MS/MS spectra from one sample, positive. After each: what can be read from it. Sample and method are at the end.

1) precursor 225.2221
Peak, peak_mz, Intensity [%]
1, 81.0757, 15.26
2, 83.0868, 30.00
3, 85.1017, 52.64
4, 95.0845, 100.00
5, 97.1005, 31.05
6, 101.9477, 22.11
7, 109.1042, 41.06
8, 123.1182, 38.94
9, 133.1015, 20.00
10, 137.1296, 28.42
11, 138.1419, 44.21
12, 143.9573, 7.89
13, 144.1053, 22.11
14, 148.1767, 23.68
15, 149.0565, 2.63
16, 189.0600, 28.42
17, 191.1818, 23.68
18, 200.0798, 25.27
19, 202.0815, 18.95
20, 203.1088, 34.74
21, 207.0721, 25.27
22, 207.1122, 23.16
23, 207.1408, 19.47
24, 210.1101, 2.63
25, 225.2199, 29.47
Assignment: Ion formula probably C15H29O+. This scan alone may not settle the call. Elutes at 7.4 min.

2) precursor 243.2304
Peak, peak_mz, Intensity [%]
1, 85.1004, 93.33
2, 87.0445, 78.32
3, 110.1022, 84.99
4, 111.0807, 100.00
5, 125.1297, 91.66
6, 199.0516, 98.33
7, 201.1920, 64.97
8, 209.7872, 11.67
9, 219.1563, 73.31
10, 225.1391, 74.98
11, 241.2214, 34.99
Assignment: Ion formula probably C15H31O2+. This scan alone may not settle the call. Elutes at 7.5 min.

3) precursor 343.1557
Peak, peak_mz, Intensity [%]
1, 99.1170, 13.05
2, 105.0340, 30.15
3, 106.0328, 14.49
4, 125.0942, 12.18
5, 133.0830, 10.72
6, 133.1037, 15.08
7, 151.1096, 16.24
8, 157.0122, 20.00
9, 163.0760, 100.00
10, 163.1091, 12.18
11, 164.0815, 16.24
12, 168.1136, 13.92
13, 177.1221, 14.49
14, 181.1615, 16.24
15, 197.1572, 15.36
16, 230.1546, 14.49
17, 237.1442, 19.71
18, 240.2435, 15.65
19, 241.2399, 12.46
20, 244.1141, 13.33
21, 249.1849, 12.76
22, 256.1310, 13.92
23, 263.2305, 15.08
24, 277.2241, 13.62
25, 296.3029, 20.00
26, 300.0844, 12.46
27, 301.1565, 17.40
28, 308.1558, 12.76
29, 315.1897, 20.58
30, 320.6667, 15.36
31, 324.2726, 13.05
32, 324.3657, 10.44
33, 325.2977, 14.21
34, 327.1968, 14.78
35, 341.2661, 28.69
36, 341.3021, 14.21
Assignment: Ion formula probably C20H23O5+. Much of the strong signal is not assigned to this ion. Elutes at 7.4 min.

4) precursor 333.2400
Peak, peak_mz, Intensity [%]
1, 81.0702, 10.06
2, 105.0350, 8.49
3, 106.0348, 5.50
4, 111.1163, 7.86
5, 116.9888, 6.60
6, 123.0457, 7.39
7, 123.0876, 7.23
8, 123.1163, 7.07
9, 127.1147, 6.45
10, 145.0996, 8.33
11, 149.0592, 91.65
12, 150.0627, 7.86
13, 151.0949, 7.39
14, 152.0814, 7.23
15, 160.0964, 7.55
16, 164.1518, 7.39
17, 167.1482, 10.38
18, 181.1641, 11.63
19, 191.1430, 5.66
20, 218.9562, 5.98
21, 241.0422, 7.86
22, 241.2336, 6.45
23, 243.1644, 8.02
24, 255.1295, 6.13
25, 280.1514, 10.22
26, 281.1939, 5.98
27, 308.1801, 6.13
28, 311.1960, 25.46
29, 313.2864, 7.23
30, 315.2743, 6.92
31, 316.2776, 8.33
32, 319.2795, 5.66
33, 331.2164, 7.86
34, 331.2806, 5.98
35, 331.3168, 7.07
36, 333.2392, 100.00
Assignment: Ion formula probably C19H34NaO3+. Another ion of the same compound would help confirm this. Elutes at 7.4 min.

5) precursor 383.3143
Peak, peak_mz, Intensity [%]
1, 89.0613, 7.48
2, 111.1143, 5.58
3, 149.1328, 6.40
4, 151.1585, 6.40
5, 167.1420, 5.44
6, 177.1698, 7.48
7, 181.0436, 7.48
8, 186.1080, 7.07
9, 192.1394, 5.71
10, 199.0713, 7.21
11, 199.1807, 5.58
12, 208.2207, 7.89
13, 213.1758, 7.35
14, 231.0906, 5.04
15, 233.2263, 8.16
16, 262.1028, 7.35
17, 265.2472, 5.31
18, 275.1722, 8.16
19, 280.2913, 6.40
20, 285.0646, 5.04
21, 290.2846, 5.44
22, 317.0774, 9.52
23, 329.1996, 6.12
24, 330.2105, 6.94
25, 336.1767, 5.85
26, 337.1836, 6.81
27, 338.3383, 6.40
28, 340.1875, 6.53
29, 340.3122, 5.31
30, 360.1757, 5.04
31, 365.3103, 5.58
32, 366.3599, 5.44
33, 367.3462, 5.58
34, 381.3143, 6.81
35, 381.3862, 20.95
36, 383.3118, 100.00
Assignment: By mass alone: 149.1328 C11H17+, 89.0613 C4H9O2+. Formula: undetermined. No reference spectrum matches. Elutes at 7.3 min.

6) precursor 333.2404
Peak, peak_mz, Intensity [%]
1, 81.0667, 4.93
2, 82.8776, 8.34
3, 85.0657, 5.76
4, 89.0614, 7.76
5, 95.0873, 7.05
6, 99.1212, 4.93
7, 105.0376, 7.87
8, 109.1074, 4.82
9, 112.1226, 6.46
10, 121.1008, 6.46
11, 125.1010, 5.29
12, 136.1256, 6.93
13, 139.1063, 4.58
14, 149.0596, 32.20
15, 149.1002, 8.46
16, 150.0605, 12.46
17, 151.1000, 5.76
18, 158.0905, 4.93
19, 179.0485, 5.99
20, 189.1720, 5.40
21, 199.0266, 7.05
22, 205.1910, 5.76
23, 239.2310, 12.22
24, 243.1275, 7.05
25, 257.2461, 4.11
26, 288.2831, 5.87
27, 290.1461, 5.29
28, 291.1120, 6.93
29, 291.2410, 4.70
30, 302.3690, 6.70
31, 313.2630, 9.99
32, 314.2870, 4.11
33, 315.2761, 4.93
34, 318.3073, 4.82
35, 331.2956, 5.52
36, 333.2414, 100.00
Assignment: Ion formula probably C19H34NaO3+. Another ion of the same compound would help confirm this. Elutes at 7.4 min.

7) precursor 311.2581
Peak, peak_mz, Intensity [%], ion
1, 81.0691, 8.64, C6H9+
2, 85.0656, 6.29, C5H9O+
3, 95.0913, 6.51, 
4, 110.1043, 6.73, 
5, 112.1204, 6.29, 
6, 123.1087, 6.62, 
7, 125.0964, 7.52, C8H13O+ (C11H22O2 lost)
8, 127.1102, 6.17, 
9, 131.0860, 6.06, C10H11+ (C9H24O3 lost)
10, 135.1186, 7.86, 
11, 139.1109, 14.59, C9H15O+ (C10H20O2 lost)
12, 141.1272, 30.64, C9H17O+ (C10H18O2 lost)
13, 142.1304, 10.44, 
14, 153.1311, 8.42, 
15, 155.1394, 9.99, 
16, 167.1483, 6.73, 
17, 169.1221, 12.57, C10H17O2+ (C9H18O lost)
18, 169.1571, 23.23, 
19, 179.1415, 6.85, C12H19O+ (C7H16O2 lost)
20, 183.1388, 60.25, C11H19O2+ (C8H16O lost)
21, 184.1355, 6.17, 
22, 184.1557, 7.18, 
23, 185.1870, 6.17, 
24, 196.1423, 6.62, 
25, 201.1525, 6.96, 
26, 251.2361, 24.35, C17H31O+ (C2H4O2 lost)
27, 252.2338, 8.53, 
28, 253.2531, 6.29, C17H33O+ (C2H2O2 lost)
29, 254.1049, 6.40, 
30, 261.2255, 10.10, 
31, 262.2180, 6.40, 
32, 267.2066, 6.17, 
33, 277.2274, 6.62, 
34, 279.2321, 100.00, C18H31O2+ (CH4O lost)
35, 280.2382, 9.65, 
36, 311.2576, 58.69, C19H35O3+ precursor
Assignment: Ion formula probably C19H35O3+. Elutes at 7.4 min.
Possible structures for C19H34O3 [M+H]+ (probability): 3-oxo-2-pentylcyclopentane-1-octanoic acid methyl ester, CCCCCC1C(=O)CCC1CCCCCCCC(=O)OC (0.10); methyl 7-(2-hexyl-5-oxocyclopentyl)heptanoate, CCCCCCC1CCC(=O)C1CCCCCCC(=O)OC (0.07); other (0.83)

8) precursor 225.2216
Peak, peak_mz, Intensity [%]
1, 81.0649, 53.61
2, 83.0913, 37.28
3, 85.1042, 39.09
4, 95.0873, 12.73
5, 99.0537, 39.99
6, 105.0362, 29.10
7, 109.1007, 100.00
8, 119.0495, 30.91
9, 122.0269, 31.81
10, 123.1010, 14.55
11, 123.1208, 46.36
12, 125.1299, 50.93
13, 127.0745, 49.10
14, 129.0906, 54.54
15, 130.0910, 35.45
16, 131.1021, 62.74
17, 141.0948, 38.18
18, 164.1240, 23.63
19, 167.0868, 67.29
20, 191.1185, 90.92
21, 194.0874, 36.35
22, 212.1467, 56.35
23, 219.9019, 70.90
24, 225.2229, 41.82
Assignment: Ion formula probably C15H29O+. This scan alone may not settle the call. Much of the strong signal is not assigned to this ion. Elutes at 7.5 min.

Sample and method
Organism: Homo sapiens
Mass spectrometer: maXis (Bruker Daltonics maXis series)
Preparation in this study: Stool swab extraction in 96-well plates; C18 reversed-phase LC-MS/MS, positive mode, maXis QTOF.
Material: human stool
Dataset: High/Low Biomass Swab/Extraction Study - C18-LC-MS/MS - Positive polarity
Tags: HighBiomass, LowBiomass
